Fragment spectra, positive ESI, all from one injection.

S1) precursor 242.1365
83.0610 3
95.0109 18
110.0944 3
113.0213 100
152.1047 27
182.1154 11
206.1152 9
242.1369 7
Ion C10H21NNaO4+, likely [M+Na]+ of C10H21NO4; structure open. Elutes at 0.9 min.
Peak assignments: 95.0109: C3H4NaO2+ (loss of C7H17NO2); 113.0213: C3H6NaO3+ (loss of C7H15NO); 152.1047: C7H15NNaO+ (loss of C3H6O3); 182.1154: C8H17NNaO2+ (loss of C2H4O2); 242.1369: precursor

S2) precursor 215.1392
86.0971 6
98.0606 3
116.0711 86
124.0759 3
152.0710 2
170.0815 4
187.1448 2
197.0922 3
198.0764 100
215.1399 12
Ion C10H19N2O3+, likely [M+H]+ of C10H18N2O3; structure open. Much of the strong signal is not assigned to this ion. Elutes at 0.9 min.

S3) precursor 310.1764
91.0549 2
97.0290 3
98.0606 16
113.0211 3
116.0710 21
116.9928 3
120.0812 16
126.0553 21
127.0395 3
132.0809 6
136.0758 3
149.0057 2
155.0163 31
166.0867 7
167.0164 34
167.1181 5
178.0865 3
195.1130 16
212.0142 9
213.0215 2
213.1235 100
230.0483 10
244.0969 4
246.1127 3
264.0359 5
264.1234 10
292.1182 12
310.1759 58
[M+H]+ of C15H23N3O4; a weak lead is Pro-Pro-Pro, O=C(O)C1CCCN1C(=O)C1CCCN1C(=O)C1CCCN1 or something close to it. This scan alone may not settle the call. Elutes at 0.8 min.
Candidates for C15H23N3O4 [M+H]+, with the chance of each: Pro-Pro-Pro, O=C(O)C1CCCN1C(=O)C1CCCN1C(=O)C1CCCN1: 58%; something else: 42%
Peak assignments: 98.0606: C5H8NO+; 116.0710: C5H10NO2+ (loss of C10H14N2O2); 120.0812: C8H10N+ (loss of C7H14N2O4); 126.0553: C6H8NO2+ (loss of C9H16N2O2); 132.0809: C9H10N+ (loss of C6H14N2O4); 166.0867: C9H12NO2+ (loss of C6H12N2O2); 167.1181: C9H15N2O+ (loss of C6H9NO3); 195.1130: C10H15N2O2+ (loss of C5H9NO2); 213.1235: C10H17N2O3+ (loss of C5H7NO); 264.1234: C14H18NO4+ (loss of CH6N2); 310.1759: precursor

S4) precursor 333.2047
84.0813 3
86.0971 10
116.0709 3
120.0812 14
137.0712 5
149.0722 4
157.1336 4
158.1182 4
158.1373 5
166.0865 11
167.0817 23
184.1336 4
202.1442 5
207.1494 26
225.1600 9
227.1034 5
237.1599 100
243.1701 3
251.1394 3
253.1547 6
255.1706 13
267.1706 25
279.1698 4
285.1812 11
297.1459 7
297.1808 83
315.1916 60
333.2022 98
Ion C15H29N2O6+, likely [M+H]+ of C15H28N2O6; structure open. Elutes at 0.8 min.
Peak assignments: 86.0971: C5H12N+; 120.0812: C8H10N+; 137.0712: C7H9N2O+ (loss of C8H20O5); 157.1336: C8H17N2O+ (loss of C7H12O5); 158.1182: C8H16NO2+ (loss of C7H13NO4); 166.0865: C9H12NO2+ (loss of C6H17NO4); 167.0817: C8H11N2O2+ (loss of C7H18O4); 184.1336: C10H18NO2+ (loss of C5H11NO4); 202.1442: C10H20NO3+ (loss of C5H9NO3); 207.1494: C12H19N2O+ (loss of C3H10O5); 225.1600: C12H21N2O2+ (loss of C3H8O4); 237.1599: C13H21N2O2+ (loss of C2H8O4); 253.1547: C13H21N2O3+ (loss of C2H8O3); 255.1706: C13H23N2O3+ (loss of C2H6O3); 267.1706: C14H23N2O3+ (loss of CH6O3); 285.1812: C14H25N2O4+ (loss of CH4O2); 297.1808: C15H25N2O4+ (loss of 2 H2O); 315.1916: C15H27N2O5+ (loss of H2O); 333.2022: precursor

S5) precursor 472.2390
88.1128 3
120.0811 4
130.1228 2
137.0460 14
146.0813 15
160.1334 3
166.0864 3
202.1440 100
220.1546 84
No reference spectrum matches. Formula candidates: C19H38NO12+ 0.81. The first would be C19H34O12 as [M+NH4]+. Assuming C19H38NO12+: assigned ions: 220.1546 C10H22NO4+, 202.1440 C10H20NO3+. Elutes at 0.7 min.

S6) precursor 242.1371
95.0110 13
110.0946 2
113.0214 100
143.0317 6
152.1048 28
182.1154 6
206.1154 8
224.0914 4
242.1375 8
Ion C10H21NNaO4+, likely [M+Na]+ of C10H21NO4; structure open. Elutes at 0.6 min.
Peak assignments: 95.0110: C3H4NaO2+ (loss of C7H17NO2); 113.0214: C3H6NaO3+ (loss of C7H15NO); 143.0317: C4H8NaO4+ (loss of C6H13N); 152.1048: C7H15NNaO+ (loss of C3H6O3); 182.1154: C8H17NNaO2+ (loss of C2H4O2); 242.1375: precursor

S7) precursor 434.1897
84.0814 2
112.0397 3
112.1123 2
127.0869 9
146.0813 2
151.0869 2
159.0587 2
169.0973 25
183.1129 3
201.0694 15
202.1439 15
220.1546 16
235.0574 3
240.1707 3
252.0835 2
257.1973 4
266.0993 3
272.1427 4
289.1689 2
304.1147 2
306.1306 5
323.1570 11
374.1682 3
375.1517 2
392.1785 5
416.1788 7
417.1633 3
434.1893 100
Ion C17H32N5O4S2+, likely [M+H]+ of C17H31N5O4S2; structure open. This scan alone may not settle the call. Elutes at 0.6 min.
Peak assignments: 84.0814: C5H10N+; 112.0397: C5H6NO2+; 112.1123: C7H14N+; 127.0869: C6H11N2O+; 146.0813: C6H12NO3+; 151.0869: C8H11N2O+; 159.0587: C6H11N2OS+; 169.0973: C8H13N2O2+; 183.1129: C9H15N2O2+; 202.1439: C10H20NO3+; 220.1546: C10H22NO4+; 240.1707: C12H22N3O2+ (loss of C5H10N2O2S2); 257.1973: C12H25N4O2+ (loss of C5H7NO2S2); 266.0993: C9H20N3O2S2+ (loss of C8H12N2O2); 272.1427: C12H22N3O2S+ (loss of C5H10N2O2S); 289.1689: C12H25N4O2S+ (loss of C5H7NO2S); 304.1147: C12H22N3O2S2+ (loss of C5H10N2O2); 306.1306: C12H24N3O2S2+ (loss of C5H8N2O2); 323.1570: C12H27N4O2S2+ (loss of C5H5NO2); 374.1682: C15H28N5O2S2+ (loss of C2H4O2); 375.1517: C15H27N4O3S2+ (loss of C2H5NO); 392.1785: C15H30N5O3S2+ (loss of C2H2O); 416.1788: C17H30N5O3S2+ (loss of H2O); 417.1633: C17H29N4O4S2+ (loss of NH3); 434.1893: precursor

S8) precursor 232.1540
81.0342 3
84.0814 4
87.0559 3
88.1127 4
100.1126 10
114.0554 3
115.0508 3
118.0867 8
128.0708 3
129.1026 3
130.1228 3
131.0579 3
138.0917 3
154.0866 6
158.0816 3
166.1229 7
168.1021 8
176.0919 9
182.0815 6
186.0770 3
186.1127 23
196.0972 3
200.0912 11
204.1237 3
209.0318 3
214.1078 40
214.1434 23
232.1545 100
Ion formula probably C11H22NO4+. Elutes at 0.5 min.
Peak assignments: 81.0342: C5H5O+ (loss of C6H17NO3); 84.0814: C5H10N+ (loss of C6H12O4); 88.1127: C5H14N+ (loss of C6H8O4); 100.1126: C6H14N+ (loss of C5H8O4); 114.0554: C5H8NO2+ (loss of C6H14O2); 118.0867: C5H12NO2+ (loss of C6H10O2); 128.0708: C6H10NO2+ (loss of C5H12O2); 130.1228: C7H16NO+ (loss of C4H6O3); 138.0917: C8H12NO+ (loss of C3H10O3); 154.0866: C8H12NO2+ (loss of C3H10O2); 158.0816: C7H12NO3+ (loss of C4H10O); 166.1229: C10H16NO+ (loss of CH6O3); 168.1021: C9H14NO2+ (loss of C2H8O2); 176.0919: C7H14NO4+ (loss of C4H8); 186.1127: C9H16NO3+ (loss of C2H6O); 204.1237: C9H18NO4+ (loss of C2H4); 214.1434: C11H20NO3+ (loss of H2O); 232.1545: precursor

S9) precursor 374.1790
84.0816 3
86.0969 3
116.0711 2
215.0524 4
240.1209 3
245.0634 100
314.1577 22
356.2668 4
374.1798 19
Ion C15H29NNaO8+, likely [M+Na]+ of C15H29NO8; structure open. This ion alone may not settle the call. Elutes at 0.9 min.
Peak assignments: 215.0524: C7H12NaO6+ (loss of C8H17NO2); 245.0634: C8H14NaO7+ (loss of C7H15NO); 314.1577: C13H25NNaO6+ (loss of C2H4O2); 374.1798: precursor

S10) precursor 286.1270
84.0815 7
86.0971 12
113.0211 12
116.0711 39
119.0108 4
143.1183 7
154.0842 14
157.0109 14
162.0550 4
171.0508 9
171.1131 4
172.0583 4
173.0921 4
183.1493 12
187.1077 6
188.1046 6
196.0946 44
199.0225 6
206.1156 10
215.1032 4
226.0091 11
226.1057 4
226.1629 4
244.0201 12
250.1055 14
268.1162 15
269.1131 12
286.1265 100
Ion C11H21NNaO6+, likely [M+Na]+ of C11H21NO6; structure open. Elutes at 0.7 min.
Peak assignments: 84.0815: C5H10N+; 86.0971: C5H12N+; 113.0211: C3H6NaO3+ (loss of C8H15NO3); 116.0711: C5H10NO2+ (loss of C6H11NaO4); 154.0842: C6H13NNaO2+ (loss of C5H8O4); 157.0109: C4H6NaO5+ (loss of C7H15NO); 162.0550: C9H8NO2+ (loss of C2H13NaO4); 172.0583: C5H11NNaO4+ (loss of C6H10O2); 196.0946: C8H15NNaO3+ (loss of C3H6O3); 199.0225: C6H8NaO6+ (loss of C5H13N); 206.1156: C10H17NNaO2+ (loss of CH4O4); 226.1057: C9H17NNaO4+ (loss of C2H4O2); 268.1162: C11H19NNaO5+ (loss of H2O); 286.1265: precursor

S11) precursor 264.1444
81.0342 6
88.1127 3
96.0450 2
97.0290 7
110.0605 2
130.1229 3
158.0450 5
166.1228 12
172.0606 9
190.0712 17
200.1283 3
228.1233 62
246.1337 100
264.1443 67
[M+H]+ of C11H21NO6; a weak lead is 3,4,5,6-tetrahydroxy-N-(3-methylbutyl)oxane-2-carboxamide, CC(C)CCNC(=O)C1OC(O)C(O)C(O)C1O or something close to it. Class: Organooxygen compounds. Elutes at 0.8 min.
Candidates for C11H21NO6 [M+H]+, with the chance of each: 3,4,5,6-tetrahydroxy-N-(3-methylbutyl)oxane-2-carboxamide, CC(C)CCNC(=O)C1OC(O)C(O)C(O)C1O: 58%; 3,4,5,6-tetrahydroxy-N-pentyloxane-2-carboxamide, CCCCCNC(=O)C1OC(O)C(O)C(O)C1O: 15%; something else: 27%
Peak assignments: 81.0342: C5H5O+ (loss of C6H17NO5); 97.0290: C5H5O2+ (loss of C6H17NO4); 166.1228: C10H16NO+ (loss of CH6O5); 190.0712: C7H12NO5+ (loss of C4H10O); 228.1233: C11H18NO4+ (loss of 2 H2O); 246.1337: C11H20NO5+ (loss of H2O); 264.1443: precursor

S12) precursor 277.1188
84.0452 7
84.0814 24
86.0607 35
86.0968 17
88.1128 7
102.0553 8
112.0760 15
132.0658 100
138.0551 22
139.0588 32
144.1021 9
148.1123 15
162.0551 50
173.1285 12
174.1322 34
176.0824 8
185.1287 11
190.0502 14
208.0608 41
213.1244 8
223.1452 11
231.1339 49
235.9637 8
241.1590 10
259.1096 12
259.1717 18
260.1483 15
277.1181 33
Ion formula probably C14H17N2O4+. Elutes at 0.7 min.
Peak assignments: 84.0452: C4H6NO+ (loss of C10H11NO3); 84.0814: C5H10N+ (loss of C9H7NO4); 86.0607: C4H8NO+ (loss of C10H9NO3); 86.0968: C5H12N+ (loss of C9H5NO4); 102.0553: C4H8NO2+ (loss of C10H9NO2); 112.0760: C6H10NO+ (loss of C8H7NO3); 132.0658: C5H10NO3+ (loss of C9H7NO); 138.0551: C7H8NO2+ (loss of C7H9NO2); 148.1123: C10H14N+ (loss of C4H3NO4); 162.0551: C9H8NO2+ (loss of C5H9NO2); 190.0502: C10H8NO3+ (loss of C4H9NO); 208.0608: C10H10NO4+ (loss of C4H7N); 259.1096: C14H15N2O3+ (loss of H2O); 277.1181: precursor

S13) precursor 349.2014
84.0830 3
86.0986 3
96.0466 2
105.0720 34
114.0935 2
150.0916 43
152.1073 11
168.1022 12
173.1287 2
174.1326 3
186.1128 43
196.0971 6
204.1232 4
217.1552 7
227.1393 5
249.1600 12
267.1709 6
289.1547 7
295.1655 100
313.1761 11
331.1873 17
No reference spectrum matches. Formula: undetermined. Small ions: 152.1073 C9H14NO+, 150.0916 C9H12NO+. Elutes at 0.9 min.

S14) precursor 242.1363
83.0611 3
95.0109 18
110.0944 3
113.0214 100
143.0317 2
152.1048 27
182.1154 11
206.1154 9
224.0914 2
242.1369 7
Ion C10H21NNaO4+, likely [M+Na]+ of C10H21NO4; structure open. Elutes at 0.8 min.
Peak assignments: 95.0109: C3H4NaO2+ (loss of C7H17NO2); 113.0214: C3H6NaO3+ (loss of C7H15NO); 152.1048: C7H15NNaO+ (loss of C3H6O3); 182.1154: C8H17NNaO2+ (loss of C2H4O2); 242.1369: precursor

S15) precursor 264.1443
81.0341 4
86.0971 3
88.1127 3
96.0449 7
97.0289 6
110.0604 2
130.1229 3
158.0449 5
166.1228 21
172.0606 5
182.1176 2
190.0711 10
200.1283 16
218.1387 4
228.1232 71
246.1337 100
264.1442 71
[M+H]+ of C11H21NO6; a weak lead is 3,4,5,6-tetrahydroxy-N-(3-methylbutyl)oxane-2-carboxamide, CC(C)CCNC(=O)C1OC(O)C(O)C(O)C1O or something close to it. Elutes at 0.7 min.
Candidates for C11H21NO6 [M+H]+, with the chance of each: 3,4,5,6-tetrahydroxy-N-(3-methylbutyl)oxane-2-carboxamide, CC(C)CCNC(=O)C1OC(O)C(O)C(O)C1O: 58%; 3,4,5,6-tetrahydroxy-N-pentyloxane-2-carboxamide, CCCCCNC(=O)C1OC(O)C(O)C(O)C1O: 15%; something else: 27%
Peak assignments: 81.0341: C5H5O+ (loss of C6H17NO5); 96.0449: C5H6NO+ (loss of C6H16O5); 97.0289: C5H5O2+ (loss of C6H17NO4); 166.1228: C10H16NO+ (loss of CH6O5); 190.0711: C7H12NO5+ (loss of C4H10O); 200.1283: C10H18NO3+ (loss of CH2O2 + H2O); 218.1387: C10H20NO4+ (loss of CH2O2); 228.1232: C11H18NO4+ (loss of 2 H2O); 246.1337: C11H20NO5+ (loss of H2O); 264.1442: precursor

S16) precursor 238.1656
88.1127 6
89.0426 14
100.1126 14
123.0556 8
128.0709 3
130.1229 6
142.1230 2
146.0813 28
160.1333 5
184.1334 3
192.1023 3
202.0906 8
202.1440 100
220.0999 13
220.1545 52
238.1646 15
Ion formula probably C10H24NO5+. This ion alone may not settle the call. Elutes at 0.7 min.
Peak assignments: 88.1127: C5H14N+ (loss of C5H10O5); 100.1126: C6H14N+ (loss of C4H10O5); 130.1229: C7H16NO+ (loss of C3H8O4); 160.1333: C8H18NO2+ (loss of C2H6O3); 202.1440: C10H20NO3+ (loss of 2 H2O); 220.1545: C10H22NO4+ (loss of H2O); 238.1646: precursor

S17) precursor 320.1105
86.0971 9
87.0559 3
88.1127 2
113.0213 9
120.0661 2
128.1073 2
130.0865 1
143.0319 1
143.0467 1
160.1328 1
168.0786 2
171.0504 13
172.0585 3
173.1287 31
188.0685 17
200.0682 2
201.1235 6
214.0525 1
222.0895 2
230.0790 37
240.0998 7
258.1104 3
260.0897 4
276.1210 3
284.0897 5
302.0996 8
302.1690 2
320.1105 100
Tentatively O=C(O)C(Cc1ccccc1)NCC(=O)C(O)C(O)CO (C14H19NO6, [M+Na]+). Elutes at 0.9 min.
Candidates for C14H19NO6 [M+Na]+, with the chance of each: O=C(O)C(Cc1ccccc1)NCC(=O)C(O)C(O)CO: 70%; O=C(O)C(Cc1ccccc1)NC1OC(CO)C(O)C1O: 3%; O=C(O)C(Cc1ccccc1)NCC1(O)OCC(O)C1O: 3%; something else: 24%
Peak assignments: 86.0971: C5H12N+; 88.1127: C5H14N+; 113.0213: C3H6NaO3+; 120.0661: C4H10NO3+; 128.1073: C7H14NO+ (loss of C7H5NaO5); 168.0786: C10H11NNa+ (loss of C4H8O6); 172.0585: C5H11NNaO4+ (loss of C9H8O2); 188.0685: C9H11NNaO2+ (loss of C5H8O4); 200.0682: C10H11NNaO2+ (loss of C4H8O4); 230.0790: C11H13NNaO3+ (loss of C3H6O3); 240.0998: C13H15NNaO2+ (loss of CH4O4); 258.1104: C13H17NNaO3+ (loss of CH2O3); 260.0897: C12H15NNaO4+ (loss of C2H4O2); 276.1210: C13H19NNaO4+ (loss of CO2); 302.0996: C14H17NNaO5+ (loss of H2O); 320.1105: precursor

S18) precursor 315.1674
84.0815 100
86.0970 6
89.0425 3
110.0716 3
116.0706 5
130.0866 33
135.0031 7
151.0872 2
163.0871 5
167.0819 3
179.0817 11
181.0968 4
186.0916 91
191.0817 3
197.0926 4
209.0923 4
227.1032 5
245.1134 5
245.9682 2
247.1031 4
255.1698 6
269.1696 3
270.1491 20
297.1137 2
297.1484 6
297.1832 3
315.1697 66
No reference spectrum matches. Formula: undetermined. Small ions: 130.0866 C6H12NO2+, 86.0970 C5H12N+, 84.0815 C5H10N+. Elutes at 0.9 min.

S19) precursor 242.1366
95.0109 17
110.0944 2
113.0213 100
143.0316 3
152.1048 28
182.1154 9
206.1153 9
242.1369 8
Ion C10H21NNaO4+, likely [M+Na]+ of C10H21NO4; structure open. Elutes at 0.7 min.
Peak assignments: 95.0109: C3H4NaO2+ (loss of C7H17NO2); 113.0213: C3H6NaO3+ (loss of C7H15NO); 152.1048: C7H15NNaO+ (loss of C3H6O3); 182.1154: C8H17NNaO2+ (loss of C2H4O2); 242.1369: precursor

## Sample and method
Source: Mus musculus
Acquired on: Q Exactive
Preparation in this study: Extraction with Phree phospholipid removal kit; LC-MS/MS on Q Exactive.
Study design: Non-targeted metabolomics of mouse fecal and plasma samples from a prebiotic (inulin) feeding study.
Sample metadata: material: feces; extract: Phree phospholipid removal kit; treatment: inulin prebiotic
Title: Plasma and Fecal Samples
